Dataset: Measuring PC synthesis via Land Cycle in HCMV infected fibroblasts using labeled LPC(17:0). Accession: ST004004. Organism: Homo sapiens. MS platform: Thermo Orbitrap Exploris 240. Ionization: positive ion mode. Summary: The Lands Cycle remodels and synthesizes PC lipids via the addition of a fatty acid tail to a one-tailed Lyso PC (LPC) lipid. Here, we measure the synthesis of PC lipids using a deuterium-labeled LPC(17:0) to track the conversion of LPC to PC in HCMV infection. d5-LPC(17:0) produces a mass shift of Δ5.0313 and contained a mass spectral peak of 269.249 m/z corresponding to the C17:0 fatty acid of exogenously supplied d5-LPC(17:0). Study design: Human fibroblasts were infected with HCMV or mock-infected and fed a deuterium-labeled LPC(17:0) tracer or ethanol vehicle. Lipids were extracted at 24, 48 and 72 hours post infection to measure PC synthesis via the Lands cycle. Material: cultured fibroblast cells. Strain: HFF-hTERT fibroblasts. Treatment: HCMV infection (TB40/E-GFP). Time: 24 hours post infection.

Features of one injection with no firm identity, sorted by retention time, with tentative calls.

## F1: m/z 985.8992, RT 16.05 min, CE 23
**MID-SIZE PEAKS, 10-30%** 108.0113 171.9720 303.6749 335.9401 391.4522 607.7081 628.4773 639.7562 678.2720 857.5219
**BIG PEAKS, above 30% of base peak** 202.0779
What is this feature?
Ion formula probably C63H118NO6+. The selected precursor is its M+1 isotope peak.

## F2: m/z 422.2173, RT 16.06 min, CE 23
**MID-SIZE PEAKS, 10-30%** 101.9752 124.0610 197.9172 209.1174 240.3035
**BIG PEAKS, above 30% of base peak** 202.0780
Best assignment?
Ion formula C22H32NO7+; adduct and structure open. A better scan would help confirm this.
Ranked candidates for C22H28O7 [M+NH4]+: 2,5-bis(3,4,5-trimethoxyphenyl)oxolane, COc1cc(C2CCC(c3cc(OC)c(OC)c(OC)c3)O2)cc(OC)c1OC (22%) | not listed (78%)
Peak assignments: 209.1174 C12H17O3+

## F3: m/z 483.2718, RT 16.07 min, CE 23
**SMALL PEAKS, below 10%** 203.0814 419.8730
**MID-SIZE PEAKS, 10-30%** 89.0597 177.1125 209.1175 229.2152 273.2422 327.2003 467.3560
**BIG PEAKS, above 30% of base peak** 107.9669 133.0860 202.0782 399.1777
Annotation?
Unassigned.
